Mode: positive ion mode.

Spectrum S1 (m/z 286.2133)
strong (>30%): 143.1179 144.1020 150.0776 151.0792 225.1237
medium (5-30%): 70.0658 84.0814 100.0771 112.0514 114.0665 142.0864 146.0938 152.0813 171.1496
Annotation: Ion formula probably C14H28N3O3+. This spectrum alone may not be enough to confirm it. Elutes at 18 s.
Assigned peaks: 171.1496 C9H19N2O+; 144.1020 C7H14NO2+; 143.1179 C7H15N2O+; 142.0864 C7H12NO2+; 114.0665 C4H8N3O+; 112.0514 C4H6N3O+; 84.0814 C5H10N+; 70.0658 C4H8N+

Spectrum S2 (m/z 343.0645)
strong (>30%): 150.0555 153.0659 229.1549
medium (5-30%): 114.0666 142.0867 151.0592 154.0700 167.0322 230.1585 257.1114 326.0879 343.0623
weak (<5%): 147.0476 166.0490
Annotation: Mass differences fit C6H8O6 to 167.0322. By mass alone: 153.0659 C7H9N2O2+, 142.0867 C7H12NO2+. Elutes at 23 s.

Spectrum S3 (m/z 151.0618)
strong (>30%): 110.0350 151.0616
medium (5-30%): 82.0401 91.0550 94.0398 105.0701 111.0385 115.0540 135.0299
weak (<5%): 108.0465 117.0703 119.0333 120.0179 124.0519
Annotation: The ion is C6H7N4O+. Class: Imidazopyrimidines. This scan alone may not settle the call. Elutes at 28 s.
Assigned peaks: 151.0616 precursor; 135.0299 C5H3N4O+ (loss of CH4); 110.0350 C4H4N3O+ (loss of C2H3N); 94.0398 C4H4N3+ (loss of C2H3NO); 82.0401 C3H4N3+ (loss of C3H3NO)

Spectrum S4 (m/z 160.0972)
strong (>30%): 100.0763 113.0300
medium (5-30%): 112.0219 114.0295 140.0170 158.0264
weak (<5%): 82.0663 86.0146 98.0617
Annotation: Likely formula C7H13NO3 ([M+H]+, ion C7H14NO3+). Much of the strong signal is not assigned to this ion. Elutes at 37 s.

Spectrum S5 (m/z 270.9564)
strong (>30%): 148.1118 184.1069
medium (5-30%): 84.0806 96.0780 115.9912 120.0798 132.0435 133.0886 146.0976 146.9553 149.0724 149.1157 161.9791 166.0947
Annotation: Unassigned. Elutes at 47 s.

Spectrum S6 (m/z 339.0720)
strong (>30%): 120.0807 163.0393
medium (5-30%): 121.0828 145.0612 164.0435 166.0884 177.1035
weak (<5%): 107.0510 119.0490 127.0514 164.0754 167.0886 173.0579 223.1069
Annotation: Mass differences fit C6H8O6 to 163.0393. By mass alone: 145.0612 C5H9N2O3+, 120.0807 C8H10N+. Often a marker: 120.0807 (phenylalanine immonium); isomers are possible. Elutes at 84 s.

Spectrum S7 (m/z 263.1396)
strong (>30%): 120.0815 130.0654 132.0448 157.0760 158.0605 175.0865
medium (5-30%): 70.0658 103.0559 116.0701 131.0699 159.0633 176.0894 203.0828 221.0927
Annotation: Ion formula probably C14H19N2O3+. Elutes at 147 s.
Assigned peaks: 221.0927 C11H13N2O3+ (loss of C3H6); 175.0865 C10H11N2O+ (loss of C4H8O2); 158.0605 C10H8NO+; 157.0760 C10H9N2+; 132.0448 C8H6NO+; 130.0654 C9H8N+; 120.0815 C8H10N+; 116.0701 C5H10NO2+; 70.0658 C4H8N+

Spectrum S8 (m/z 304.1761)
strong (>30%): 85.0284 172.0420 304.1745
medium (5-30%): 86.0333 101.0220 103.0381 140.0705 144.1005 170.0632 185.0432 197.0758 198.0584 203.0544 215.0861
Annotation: The ion is C14H26NO6+. This scan alone may not settle the call. Elutes at 152 s.

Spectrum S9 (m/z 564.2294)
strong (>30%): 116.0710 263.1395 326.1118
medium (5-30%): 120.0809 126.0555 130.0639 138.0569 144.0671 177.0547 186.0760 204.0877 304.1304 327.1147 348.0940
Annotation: By mass alone: 126.0555 C6H8NO2+, 120.0809 C8H10N+, 116.0710 C5H10NO2+. Often a marker: 120.0809 (phenylalanine immonium); isomers are possible. Elutes at 157 s.

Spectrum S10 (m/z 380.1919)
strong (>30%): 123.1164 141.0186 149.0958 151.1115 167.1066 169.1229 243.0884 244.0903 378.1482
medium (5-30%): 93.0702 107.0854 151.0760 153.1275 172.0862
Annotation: Ion formula probably C16H30NO9+. This ion alone may not settle the call. Elutes at 169 s.
Assigned peaks: 169.1229 C10H17O2+; 167.1066 C10H15O2+; 153.1275 C10H17O+; 151.1115 C10H15O+; 151.0760 C9H11O2+; 149.0958 C10H13O+; 141.0186 C6H5O4+; 123.1164 C9H15+; 107.0854 C8H11+; 93.0702 C7H9+

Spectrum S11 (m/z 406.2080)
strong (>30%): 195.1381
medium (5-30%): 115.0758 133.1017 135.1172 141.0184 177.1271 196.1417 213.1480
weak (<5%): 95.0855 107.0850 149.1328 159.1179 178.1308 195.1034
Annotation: Likely formula C18H28O9 ([M+NH4]+, ion C18H32NO9+). This scan alone may not settle the call. Elutes at 179 s.
Assigned peaks: 213.1480 C12H21O3+; 195.1381 C12H19O2+; 177.1271 C12H17O+; 141.0184 C6H5O4+; 135.1172 C10H15+; 133.1017 C10H13+; 115.0758 C6H11O2+

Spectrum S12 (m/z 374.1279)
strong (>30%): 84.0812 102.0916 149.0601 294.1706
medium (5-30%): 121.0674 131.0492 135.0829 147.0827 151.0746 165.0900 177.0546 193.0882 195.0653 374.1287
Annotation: [M+H]+ of C16H23NO7S; best candidate, uncertain: O=C(CCCCc1ccc(O)c(OS(=O)(=O)O)c1)N1CCC(O)CC1. Elutes at 188 s.
Possible structures for C16H23NO7S [M+H]+ (probability): O=C(CCCCc1ccc(O)c(OS(=O)(=O)O)c1)N1CCC(O)CC1, p=0.53; none of these, p=0.47
Assigned peaks: 374.1287 precursor; 294.1706 C16H24NO4+ (loss of SO3); 195.0653 C10H11O4+; 193.0882 C14H11N+•; 177.0546 C10H9O3+; 151.0746 C9H11O2+; 149.0601 C9H9O2+; 131.0492 C9H7O+; 121.0674 C5H13OS+; 102.0916 C5H12NO+; 84.0812 C5H10N+

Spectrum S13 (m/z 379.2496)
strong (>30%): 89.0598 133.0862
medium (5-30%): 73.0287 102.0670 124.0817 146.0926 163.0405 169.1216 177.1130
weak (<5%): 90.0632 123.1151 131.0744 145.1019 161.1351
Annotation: Candidate ion formulas, none certain: C22H35O5+, score 0.38. By mass alone: 146.0926 C5H12N3O2+, 133.0862 C6H13O3+, 89.0598 C4H9O2+, 73.0287 C3H5O2+. Often a marker: 133.0862 (polyethylene glycol unit), 89.0598 (polyethylene glycol unit); isomers are possible. Elutes at 216 s.

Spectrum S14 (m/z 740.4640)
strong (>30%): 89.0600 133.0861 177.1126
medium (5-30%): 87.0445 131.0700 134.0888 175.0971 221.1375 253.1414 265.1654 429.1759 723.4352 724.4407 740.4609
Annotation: [M+NH4]+ of C32H66O17; best candidate, uncertain: HO-PEG16-OH, OCCOCCOCCOCCOCCOCCOCCOCCOCCOCCOCCOCCOCCOCCOCCOCCO. Class: Organooxygen compounds. Elutes at 217 s.
Possible structures for C32H66O17 [M+NH4]+ (probability): HO-PEG16-OH, OCCOCCOCCOCCOCCOCCOCCOCCOCCOCCOCCOCCOCCOCCOCCOCCO, p=0.68; none of these, p=0.32
Assigned peaks: 740.4609 precursor; 723.4352 C32H67O17+ (loss of NH3); 265.1654 C12H25O6+; 177.1126 C8H17O4+; 175.0971 C8H15O4+; 133.0861 C6H13O3+; 131.0700 C6H11O3+; 89.0600 C4H9O2+; 87.0445 C4H7O2+

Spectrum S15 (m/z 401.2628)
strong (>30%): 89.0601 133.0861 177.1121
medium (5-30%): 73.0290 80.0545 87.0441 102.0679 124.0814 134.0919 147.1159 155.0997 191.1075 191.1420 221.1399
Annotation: By mass alone: 133.0861 C6H13O3+, 89.0601 C4H9O2+, 87.0441 C4H7O2+, 73.0290 C3H5O2+. Often a marker: 133.0861 (polyethylene glycol unit), 89.0601 (polyethylene glycol unit); isomers are possible. Elutes at 220 s.

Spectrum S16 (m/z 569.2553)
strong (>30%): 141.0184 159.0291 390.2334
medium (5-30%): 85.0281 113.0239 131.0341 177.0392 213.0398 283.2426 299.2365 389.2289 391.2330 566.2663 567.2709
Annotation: By mass alone: 159.0291 C6H7O5+, 131.0341 C5H7O4+, 113.0239 C5H5O3+, 85.0281 C4H5O2+. Elutes at 238 s.

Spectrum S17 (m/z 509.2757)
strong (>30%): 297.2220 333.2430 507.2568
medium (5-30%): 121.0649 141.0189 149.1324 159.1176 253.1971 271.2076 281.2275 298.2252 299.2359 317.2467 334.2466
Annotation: Ion formula probably C27H41O9+. Elutes at 253 s.
Assigned peaks: 333.2430 C21H33O3+; 317.2467 C21H33O2+; 299.2359 C21H31O+; 297.2220 C21H29O+; 281.2275 C21H29+; 159.1176 C12H15+; 149.1324 C11H17+; 141.0189 C6H5O4+; 121.0649 C8H9O+

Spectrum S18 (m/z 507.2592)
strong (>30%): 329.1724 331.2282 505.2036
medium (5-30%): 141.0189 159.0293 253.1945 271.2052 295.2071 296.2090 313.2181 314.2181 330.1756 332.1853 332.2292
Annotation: Mass differences fit C6H8O6 to 331.2282. By mass alone: 141.0189 C6H5O4+. Elutes at 273 s.

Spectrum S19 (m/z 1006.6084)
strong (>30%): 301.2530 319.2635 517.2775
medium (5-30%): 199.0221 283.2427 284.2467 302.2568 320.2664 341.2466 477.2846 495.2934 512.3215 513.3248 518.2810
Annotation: Ion formula probably C54H88NO16+. This ion alone may not settle the call. Elutes at 314 s.
Assigned peaks: 517.2775 C39H35N+•; 512.3215 C27H46NO8+; 477.2846 C27H41O7+; 341.2466 C23H33O2+; 319.2635 C21H35O2+; 301.2530 C21H33O+; 283.2427 C21H31+

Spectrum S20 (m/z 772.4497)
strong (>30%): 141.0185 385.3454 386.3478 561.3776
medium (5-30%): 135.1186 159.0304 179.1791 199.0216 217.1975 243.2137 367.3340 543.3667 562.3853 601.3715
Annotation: Ion formula probably C39H66NO14+. Elutes at 320 s.
Assigned peaks: 562.3853 C33H54O7+•; 561.3776 C33H53O7+; 543.3667 C33H51O6+; 385.3454 C27H45O+; 179.1791 C13H23+; 141.0185 C6H5O4+

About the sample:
Organism: Homo sapiens
MS platform: maXis
Treatment: after probiotic supplement
Material: urine
Method: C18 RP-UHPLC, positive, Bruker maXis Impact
Clinical group: pregnant
Title: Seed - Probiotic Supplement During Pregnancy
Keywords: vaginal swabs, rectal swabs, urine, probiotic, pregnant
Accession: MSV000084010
